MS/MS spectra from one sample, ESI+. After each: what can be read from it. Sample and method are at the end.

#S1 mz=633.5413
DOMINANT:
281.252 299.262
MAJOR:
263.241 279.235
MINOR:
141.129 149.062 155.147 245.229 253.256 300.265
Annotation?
Fragments with one fitting formula: 141.129 C9H17O+. Eluted at 374 s.

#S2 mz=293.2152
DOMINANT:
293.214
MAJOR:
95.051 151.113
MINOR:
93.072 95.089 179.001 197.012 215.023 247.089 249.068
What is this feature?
Tentative composition C18H29O3+. This scan alone may not settle the call. Eluted at 379 s.

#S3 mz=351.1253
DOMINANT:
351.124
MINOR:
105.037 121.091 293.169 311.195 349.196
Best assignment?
Tentative composition C21H19O5+. This scan alone may not settle the call. Eluted at 381 s.

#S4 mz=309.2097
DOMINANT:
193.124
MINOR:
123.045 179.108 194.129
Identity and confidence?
C18H29O4+; most likely C18H28O4 as [M+H]+. No structure assigned. Confidence 0.82. Eluted at 385 s.
Annotated peaks: 123.045 C7H7O2+; 179.108 C11H15O2+; 193.124 C12H17O2+

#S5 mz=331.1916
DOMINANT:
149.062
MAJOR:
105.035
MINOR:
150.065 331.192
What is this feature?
Tentatively 2-(2-heptoxyethoxy)ethyl benzoate, CCCCCCCOCCOCCOC(=O)c1ccccc1 (C18H28O4, [M+Na]+). Confidence 0.58. Eluted at 386 s.
Annotated peaks: 105.035 C7H5O+; 149.062 C9H9O2+; 331.192 precursor
Structure candidates for C18H28O4 [M+Na]+, most likely first: 2-(2-heptoxyethoxy)ethyl benzoate, CCCCCCCOCCOCCOC(=O)c1ccccc1 58%; other 42%

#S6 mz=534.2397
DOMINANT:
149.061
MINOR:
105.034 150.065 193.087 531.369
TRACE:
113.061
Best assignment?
C27H36NO10+; most likely C27H32O10 as [M+NH4]+. No structure assigned. Likely class: Benzene and substituted derivatives. This scan alone may not settle the call. Confidence 0.79. Eluted at 389 s.
Annotated peaks: 105.034 C7H5O+; 113.061 C6H9O2+; 149.061 C9H9O2+; 193.087 C11H13O3+
Structure candidates for C27H32O10 [M+NH4]+, most likely first: O=C(CCCC(=O)OCCOCCOC(=O)c1ccccc1)OCCOCCOC(=O)c1ccccc1 (in silico) 12%; other 88%

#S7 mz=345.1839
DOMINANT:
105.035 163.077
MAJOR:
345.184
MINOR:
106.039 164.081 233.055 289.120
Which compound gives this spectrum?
Tentative composition C15H31NaO5P+. Likely class: Organic phosphonic acids and derivatives. This scan alone may not settle the call. Confidence 0.72. Eluted at 390 s.
Annotated peaks: 105.035 C7H5O+; 163.077 C10H11O2+; 233.055 C7H15NaO5P+; 289.120 C11H23NaO5P+; 345.184 precursor
Structure candidates for C15H31O5P [M+Na]+, most likely first: butyl 3-dibutoxyphosphorylpropanoate, CCCCOC(=O)CCP(=O)(OCCCC)OCCCC 29%; butyl 2-dibutoxyphosphorylpropanoate, CCCCOC(=O)C(C)P(=O)(OCCCC)OCCCC 4%; other 67%

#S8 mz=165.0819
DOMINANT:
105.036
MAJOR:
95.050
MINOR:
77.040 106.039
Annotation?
Tentative composition C10H11O2+. The selected precursor is its M+2 isotope peak. Eluted at 408 s.

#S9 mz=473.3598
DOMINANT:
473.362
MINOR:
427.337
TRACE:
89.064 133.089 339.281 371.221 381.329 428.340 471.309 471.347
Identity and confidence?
Tentative composition C30H49O4+. This scan alone may not settle the call. Eluted at 429 s.

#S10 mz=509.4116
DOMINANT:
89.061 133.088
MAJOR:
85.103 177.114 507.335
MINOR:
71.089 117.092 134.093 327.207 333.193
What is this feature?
Tentative composition C27H57O8+. Confidence 0.52. Eluted at 438 s.
Annotated peaks: 85.103 C6H13+; 117.092 C6H13O2+
Structure candidates for C27H56O8 [M+H]+, most likely first: CCCCCCCCCCCCCOCCOCCOCCOCCOCCOCCOCCO 21%; CC(C)CCCCCCCCCCOCCOCCOCCOCCOCCOCCOCCO 4%; other 75%

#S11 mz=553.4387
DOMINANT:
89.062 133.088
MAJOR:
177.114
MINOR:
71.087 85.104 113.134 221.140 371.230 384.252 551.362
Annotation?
C29H61O9+; most likely C29H60O9 as [M+H]+. No structure assigned. This scan alone may not settle the call. Confidence 0.75. Eluted at 438 s.
Annotated peaks: 71.087 C5H11+; 89.062 C4H9O2+; 113.134 C8H17+; 133.088 C6H13O3+; 177.114 C8H17O4+; 221.140 C10H21O5+; 371.230 C16H35O9+
Structure candidates for C29H60O9 [M+H]+, most likely first: CCCCCCCCCCCCCOCCOCCOCCOCCOCCOCCOCCOCCO 17%; other 83%

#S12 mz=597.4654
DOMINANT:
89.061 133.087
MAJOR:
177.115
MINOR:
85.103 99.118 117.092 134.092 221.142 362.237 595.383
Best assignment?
C31H65O10+; most likely C31H64O10 as [M+H]+. No structure assigned. This scan alone may not settle the call. Confidence 0.79. Eluted at 439 s.
Annotated peaks: 85.103 C6H13+; 89.061 C4H9O2+; 99.118 C7H15+; 117.092 C6H13O2+; 133.087 C6H13O3+
Structure candidates for C31H64O10 [M+H]+, most likely first: CCCCCCCCCCCCCOCCOCCOCCOCCOCCOCCOCCOCCOCCO 19%; CC(C)CCCCCCCCCCOCCOCCOCCOCCOCCOCCOCCOCCOCCO 3%; other 78%

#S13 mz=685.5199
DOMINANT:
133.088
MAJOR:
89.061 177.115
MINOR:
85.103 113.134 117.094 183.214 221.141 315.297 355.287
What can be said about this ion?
Tentatively CCCCCCCCCCCCCOCCOCCOCCOCCOCCOCCOCCOCCOCCOCCOCCO or a related isomer (C35H72O12, [M+H]+). Likely class: Organooxygen compounds. Confidence 0.50. Eluted at 439 s.
Annotated peaks: 85.103 C6H13+; 89.061 C4H9O2+; 113.134 C8H17+; 133.088 C6H13O3+; 221.141 C10H21O5+; 355.287 C21H39O4+
Structure candidates for C35H72O12 [M+H]+, most likely first: CCCCCCCCCCCCCOCCOCCOCCOCCOCCOCCOCCOCCOCCOCCOCCO 42%; CC(C)CCCCCCCCCCOCCOCCOCCOCCOCCOCCOCCOCCOCCOCCOCCO 5%; other 53%

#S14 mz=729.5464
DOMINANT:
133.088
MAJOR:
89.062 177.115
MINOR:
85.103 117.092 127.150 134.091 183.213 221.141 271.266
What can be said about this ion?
Fragments with one fitting formula: 127.150 C9H19+, 89.062 C4H9O2+, 85.103 C6H13+. Eluted at 445 s.

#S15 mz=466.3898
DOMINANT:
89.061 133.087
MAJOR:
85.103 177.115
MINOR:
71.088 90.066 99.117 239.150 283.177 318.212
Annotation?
Fragments with one fitting formula: 99.117 C7H15+, 89.061 C4H9O2+, 85.103 C6H13+. Eluted at 445 s.

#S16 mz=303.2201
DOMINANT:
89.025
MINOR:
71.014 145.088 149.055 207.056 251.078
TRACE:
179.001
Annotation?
C16H31O5+; most likely C16H30O5 as [M+H]+. No structure assigned. This scan alone may not settle the call. Confidence 0.84. Eluted at 449 s.
Annotated peaks: 71.014 C3H3O2+; 89.025 C3H5O3+; 145.088 C7H13O3+
Structure candidates for C16H30O5 [M+H]+, most likely first: dibutyl 2-butoxybutanedioate, CCCCOC(=O)CC(OCCCC)C(=O)OCCCC 47%; bis(2-methylpropyl) 2-(2-methylpropoxy)butanedioate, CC(C)COC(=O)CC(OCC(C)C)C(=O)OCC(C)C 8%; other 45%

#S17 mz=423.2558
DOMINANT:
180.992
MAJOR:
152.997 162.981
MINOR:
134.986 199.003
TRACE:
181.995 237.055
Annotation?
C20H40O7P+; most likely C20H39O7P as [M+H]+. No structure assigned. This scan alone may not settle the call. Confidence 0.79. Eluted at 449 s.
Annotated peaks: 134.986 C3H4O4P+; 152.997 C3H6O5P+; 162.981 C4H4O5P+; 180.992 C4H6O6P+; 237.055 C8H14O6P+
Structure candidates for C20H39O7P [M+H]+, most likely first: dibutyl 2-dibutoxyphosphorylbutanedioate, CCCCOC(=O)CC(C(=O)OCCCC)P(=O)(OCCCC)OCCCC 50%; other 50%

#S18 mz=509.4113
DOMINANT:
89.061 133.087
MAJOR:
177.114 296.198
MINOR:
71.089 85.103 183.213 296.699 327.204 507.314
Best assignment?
C27H57O8+; most likely C27H56O8 as [M+H]+. No structure assigned. This scan alone may not settle the call. Confidence 0.78. Eluted at 451 s.
Annotated peaks: 85.103 C6H13+; 183.213 C13H27+; 327.204 C14H31O8+
Structure candidates for C27H56O8 [M+H]+, most likely first: CCCCCCCCCCCCCOCCOCCOCCOCCOCCOCCOCCO 9%; CC(C)CCCCCCCCCCOCCOCCOCCOCCOCCOCCOCCO 7%; other 84%

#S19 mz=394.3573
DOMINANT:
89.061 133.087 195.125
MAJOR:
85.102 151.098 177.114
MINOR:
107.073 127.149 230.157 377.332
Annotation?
C21H48NO5+; most likely C21H44O5 as [M+NH4]+. No structure assigned. Likely class: Organooxygen compounds. This scan alone may not settle the call. Confidence 0.91. Eluted at 452 s.
Annotated peaks: 85.102 C6H13+; 127.149 C9H19+; 151.098 C6H15O4+; 195.125 C8H19O5+
Structure candidates for C21H44O5 [M+NH4]+, most likely first: 2-[2-[2-(2-tridecoxyethoxy)ethoxy]ethoxy]ethanol, CCCCCCCCCCCCCOCCOCCOCCOCCO 12%; 2-[2-[2-(2-tridecan-7-yloxyethoxy)ethoxy]ethoxy]ethanol, CCCCCCC(CCCCCC)OCCOCCOCCOCCO 6%; CCCCCCCCCCCC(C)OCCOCCOCCOCCO (in silico) 4%; other 78%

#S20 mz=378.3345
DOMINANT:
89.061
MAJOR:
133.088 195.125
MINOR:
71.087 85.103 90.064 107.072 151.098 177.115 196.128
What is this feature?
Fragments with one fitting formula: 89.061 C4H9O2+, 71.087 C5H11+. Eluted at 453 s.

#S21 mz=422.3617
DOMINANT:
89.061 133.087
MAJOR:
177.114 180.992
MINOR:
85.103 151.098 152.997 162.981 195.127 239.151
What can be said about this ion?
Fragments with one fitting formula: 89.061 C4H9O2+. Eluted at 459 s.

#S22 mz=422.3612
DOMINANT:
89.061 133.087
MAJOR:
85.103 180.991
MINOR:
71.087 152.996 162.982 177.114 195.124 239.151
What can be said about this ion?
Fragments with one fitting formula: 89.061 C4H9O2+, 85.103 C6H13+, 71.087 C5H11+. Eluted at 459 s.

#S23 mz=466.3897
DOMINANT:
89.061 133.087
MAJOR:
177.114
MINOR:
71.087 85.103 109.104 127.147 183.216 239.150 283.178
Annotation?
Fragments with one fitting formula: 127.147 C9H19+, 89.061 C4H9O2+, 85.103 C6H13+, 71.087 C5H11+. Eluted at 459 s.

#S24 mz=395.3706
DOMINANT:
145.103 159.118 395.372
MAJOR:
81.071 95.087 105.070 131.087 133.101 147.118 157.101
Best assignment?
Tentative composition C29H47+. Confidence 0.88. Eluted at 469 s.
Annotated peaks: 81.071 C6H9+; 95.087 C7H11+; 105.070 C8H9+; 131.087 C10H11+; 133.101 C10H13+; 145.103 C11H13+; 147.118 C11H15+; 157.101 C12H13+; 159.118 C12H15+; 395.372 precursor
Structure candidates, most likely first: Ikshusterol, CCC(CCC(C)C1CCC2C3C(O)C=C4CC(O)CCC4(C)C3CCC12C)C(C)C as [M+H-2H2O]+ 19%; Stigmast-4-ene-3,6-diol, CCC(CCC(C)C1CCC2C3CC(O)C4=CC(O)CCC4(C)C3CCC12C)C(C)C as [M+H-2H2O]+ 4%; CCC(CCC(C)C1CCC2C3C=CC4=CC=CCC4(C)C3CCC12C)C(C)C as [M+H]+ 4%; other 73%

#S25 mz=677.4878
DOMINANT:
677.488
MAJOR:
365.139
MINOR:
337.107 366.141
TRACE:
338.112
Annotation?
Tentative composition C34H70NaO11+. Another ion of the same compound would help confirm this. Eluted at 470 s.

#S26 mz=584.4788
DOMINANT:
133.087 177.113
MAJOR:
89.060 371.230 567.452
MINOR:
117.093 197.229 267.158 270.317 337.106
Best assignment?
Tentative composition C30H66NO9+. This scan alone may not settle the call. Confidence 0.65. Eluted at 473 s.
Annotated peaks: 89.060 C4H9O2+; 117.093 C6H13O2+; 133.087 C6H13O3+; 177.113 C8H17O4+; 197.229 C14H29+; 267.158 C15H23O4+; 270.317 C18H40N+; 371.230 C16H35O9+; 567.452 C30H63O9+
Structure candidates for C30H62O9 [M+NH4]+, most likely first: CCCCCCCCCCCCCCOCCOCCOCCOCCOCCOCCOCCOCCO 36%; other 64%

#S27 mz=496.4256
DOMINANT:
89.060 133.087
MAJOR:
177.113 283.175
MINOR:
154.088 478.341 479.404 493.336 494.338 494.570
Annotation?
C26H58NO7+; most likely C26H54O7 as [M+NH4]+. No structure assigned. This scan alone may not settle the call. Confidence 0.85. Eluted at 474 s.
Annotated peaks: 154.088 C8H12NO2+; 283.175 C12H27O7+
Structure candidates for C26H54O7 [M+NH4]+, most likely first: 3,6,9,12,15,18-Hexaoxadotriacontan-1-ol, CCCCCCCCCCCCCCOCCOCCOCCOCCOCCOCCO 28%; CCCCCCCCCCCCC(C)OCCOCCOCCOCCOCCOCCO (in silico) 5%; other 67%

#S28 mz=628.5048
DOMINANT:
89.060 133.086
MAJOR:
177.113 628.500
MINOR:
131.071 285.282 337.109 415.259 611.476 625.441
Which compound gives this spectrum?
Tentative composition C32H70NO10+. This scan alone may not settle the call. Confidence 0.73. Eluted at 484 s.
Annotated peaks: 89.060 C4H9O2+; 131.071 C6H11O3+; 133.086 C6H13O3+; 177.113 C8H17O4+; 285.282 C18H37O2+; 415.259 C18H39O10+; 611.476 C32H67O10+; 628.500 precursor
Structure candidates for C32H66O10 [M+NH4]+, most likely first: CCCCCCCCCCCCCCOCCOCCOCCOCCOCCOCCOCCOCCOCCO 30%; CCCCCCCCOCCOCCOCCOCCOCCOCCOCCOCCOCCOCCCCCC 4%; CCCCCCCOCCOCCOCCOCCOCCOCCOCCOCCOCCOCCCCCCC 3%; other 63%

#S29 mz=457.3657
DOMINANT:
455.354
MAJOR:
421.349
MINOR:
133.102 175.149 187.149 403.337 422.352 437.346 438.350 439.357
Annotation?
Formula candidates: C30H49O3+ 0.87. Assuming C30H49O3+: fragment formulas: 439.357 C30H47O2+, 421.349 C30H45O+, 403.337 C30H43+, 187.149 C14H19+, 175.149 C13H19+, 133.102 C10H13+. Neutral losses: H2O to 439.357. Eluted at 485 s.

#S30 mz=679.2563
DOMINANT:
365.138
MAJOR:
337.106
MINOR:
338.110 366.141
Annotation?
Formula candidates: C33H43O15+ 0.19. Eluted at 492 s.

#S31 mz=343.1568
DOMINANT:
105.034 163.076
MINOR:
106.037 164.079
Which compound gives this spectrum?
Tentatively Di(propylene glycol) dibenzoate, CC(COCC(C)OC(=O)c1ccccc1)OC(=O)c1ccccc1 (C20H22O5, [M+H]+). Likely class: Benzene and substituted derivatives. Confidence 0.61. Eluted at 493 s.
Annotated peaks: 105.034 C7H5O+; 163.076 C10H11O2+
Structure candidates for C20H22O5 [M+H]+, most likely first: Di(propylene glycol) dibenzoate, CC(COCC(C)OC(=O)c1ccccc1)OC(=O)c1ccccc1 61%; 2-(2-benzoyloxypropoxy)propyl benzoate, CC(COC(=O)c1ccccc1)OCC(C)OC(=O)c1ccccc1 11%; 3-(3-benzoyloxypropoxy)propyl benzoate, O=C(OCCCOCCCOC(=O)c1ccccc1)c1ccccc1 10%; 2-(1-benzoyloxypropan-2-yloxy)propyl benzoate, CC(COC(=O)c1ccccc1)OC(C)COC(=O)c1ccccc1 9%; other 9%

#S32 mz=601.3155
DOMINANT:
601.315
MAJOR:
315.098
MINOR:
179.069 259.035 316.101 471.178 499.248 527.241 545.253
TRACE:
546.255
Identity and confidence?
C28H51NaO10P+; most likely C28H51O10P as [M+Na]+. No structure assigned. This scan alone may not settle the call. Confidence 0.78. Eluted at 495 s.
Annotated peaks: 471.178 C20H33NaO9P+; 527.241 C24H41NaO9P+; 545.253 C24H43NaO10P+; 601.315 precursor

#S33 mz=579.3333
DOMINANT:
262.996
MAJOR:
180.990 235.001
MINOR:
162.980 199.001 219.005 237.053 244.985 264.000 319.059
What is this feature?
C28H52O10P+; most likely C28H51O10P as [M+H]+. No structure assigned. This scan alone may not settle the call. Confidence 0.75. Eluted at 496 s.
Annotated peaks: 162.980 C4H4O5P+; 180.990 C4H6O6P+; 219.005 C7H8O6P+; 244.985 C8H6O7P+
Structure candidates for C28H51O10P [M+H]+, most likely first: CCCCOC(=O)CC(C(=O)OCCCC)P(=O)(OCCCC)C(CC(=O)OCCCC)C(=O)OCCCC (in silico) 13%; other 87%

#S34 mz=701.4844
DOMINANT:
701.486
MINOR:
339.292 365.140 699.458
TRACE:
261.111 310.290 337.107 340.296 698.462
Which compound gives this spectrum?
Tentative composition C36H70NaO11+. This scan alone may not settle the call. Eluted at 510 s.

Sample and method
Organism: Homo sapiens
MS platform: maXis
Preparation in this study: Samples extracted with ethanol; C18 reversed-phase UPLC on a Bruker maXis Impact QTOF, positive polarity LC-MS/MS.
Sample metadata: material: oral cavity swab; method: C18 RP-UPLC maXis Impact positive mode; clinical group: healthy late preterm infant
Repository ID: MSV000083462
